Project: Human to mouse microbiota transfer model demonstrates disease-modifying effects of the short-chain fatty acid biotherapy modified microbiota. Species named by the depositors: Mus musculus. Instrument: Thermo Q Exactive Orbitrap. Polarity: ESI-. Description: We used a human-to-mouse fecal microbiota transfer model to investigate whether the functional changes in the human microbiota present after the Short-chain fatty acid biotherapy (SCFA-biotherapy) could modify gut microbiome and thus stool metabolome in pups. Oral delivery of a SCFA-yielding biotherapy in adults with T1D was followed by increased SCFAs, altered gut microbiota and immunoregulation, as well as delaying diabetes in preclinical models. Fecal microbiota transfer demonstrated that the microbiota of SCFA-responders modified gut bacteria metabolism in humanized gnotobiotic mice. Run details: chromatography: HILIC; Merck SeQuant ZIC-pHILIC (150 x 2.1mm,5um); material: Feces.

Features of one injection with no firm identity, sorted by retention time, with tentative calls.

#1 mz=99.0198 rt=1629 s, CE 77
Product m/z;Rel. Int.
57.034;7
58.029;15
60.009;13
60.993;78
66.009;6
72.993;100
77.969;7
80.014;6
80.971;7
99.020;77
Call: Ion formula probably C3H3N2O2-. The call may need more than this one scan. The spectrum may be mixed.

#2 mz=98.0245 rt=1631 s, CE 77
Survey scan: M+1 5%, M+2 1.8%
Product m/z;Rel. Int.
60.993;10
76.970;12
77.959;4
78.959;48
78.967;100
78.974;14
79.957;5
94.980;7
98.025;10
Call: Ion formula probably C4H4NO2-. Much of the strong signal is not assigned to this ion.

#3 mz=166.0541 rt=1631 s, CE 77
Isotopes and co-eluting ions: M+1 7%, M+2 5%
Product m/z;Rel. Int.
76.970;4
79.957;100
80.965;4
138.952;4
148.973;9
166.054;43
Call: Ranked ion formulas (unconfirmed): C5H12NO3S-, score 0.88. Top candidate: [M-H]- of C5H13NO3S.

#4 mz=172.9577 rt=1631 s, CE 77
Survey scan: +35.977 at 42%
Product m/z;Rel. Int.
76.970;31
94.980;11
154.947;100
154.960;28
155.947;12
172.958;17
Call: Likely inorganic or metal-containing ion. Estimated probability 0.80.

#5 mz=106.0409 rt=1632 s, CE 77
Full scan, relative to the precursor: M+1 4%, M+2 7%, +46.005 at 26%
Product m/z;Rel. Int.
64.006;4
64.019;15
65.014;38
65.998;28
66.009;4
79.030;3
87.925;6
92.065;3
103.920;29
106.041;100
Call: Ion formula probably C5H4N3-.

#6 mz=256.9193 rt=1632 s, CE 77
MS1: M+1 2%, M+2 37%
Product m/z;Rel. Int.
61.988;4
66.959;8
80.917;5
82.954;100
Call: Likely inorganic or metal-containing ion. Estimated probability 0.65.

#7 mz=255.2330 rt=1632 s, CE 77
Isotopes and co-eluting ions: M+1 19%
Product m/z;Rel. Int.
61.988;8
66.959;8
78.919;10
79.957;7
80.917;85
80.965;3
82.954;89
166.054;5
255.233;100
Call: Likely formula C16H32O2 ([M-H]-, ion C16H31O2-). Much of the strong signal is not assigned to this ion.

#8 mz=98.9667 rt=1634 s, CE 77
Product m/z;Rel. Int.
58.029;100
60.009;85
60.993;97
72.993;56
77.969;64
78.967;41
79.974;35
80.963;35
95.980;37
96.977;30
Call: No annotation. The spectrum may be mixed.

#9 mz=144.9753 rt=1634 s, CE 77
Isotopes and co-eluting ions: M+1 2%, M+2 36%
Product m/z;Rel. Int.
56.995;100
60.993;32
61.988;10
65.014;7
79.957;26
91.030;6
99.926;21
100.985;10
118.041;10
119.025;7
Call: Unassigned.

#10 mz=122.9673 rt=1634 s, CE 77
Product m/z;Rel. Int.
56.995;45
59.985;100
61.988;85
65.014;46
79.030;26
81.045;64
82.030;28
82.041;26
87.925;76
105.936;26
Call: No confident match or formula.

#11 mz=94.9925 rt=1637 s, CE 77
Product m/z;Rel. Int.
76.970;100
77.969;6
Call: Likely inorganic or metal-containing ion. Estimated probability 0.80. The spectrum may be mixed.

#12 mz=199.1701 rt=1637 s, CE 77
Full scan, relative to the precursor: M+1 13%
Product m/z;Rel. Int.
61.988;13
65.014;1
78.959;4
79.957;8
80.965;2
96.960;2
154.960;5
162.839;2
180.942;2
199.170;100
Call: Ion formula probably C12H23O2-.

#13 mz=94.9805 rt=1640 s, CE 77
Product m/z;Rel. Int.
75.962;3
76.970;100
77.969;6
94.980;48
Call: Likely inorganic or metal-containing ion. A better scan would help confirm this. Estimated probability 0.78.

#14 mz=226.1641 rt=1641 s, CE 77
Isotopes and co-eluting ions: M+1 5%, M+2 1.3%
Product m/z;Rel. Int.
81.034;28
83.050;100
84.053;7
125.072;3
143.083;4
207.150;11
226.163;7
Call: Likely formula C12H22N2O2 ([M-H]-, ion C12H21N2O2-). What was isolated is the M+1 isotope of that ion. Estimated probability 0.92.

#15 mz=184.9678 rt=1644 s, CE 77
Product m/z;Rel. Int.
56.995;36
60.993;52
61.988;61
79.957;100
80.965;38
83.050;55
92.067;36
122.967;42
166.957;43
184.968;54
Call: Neutral losses: H2O to 166.957.
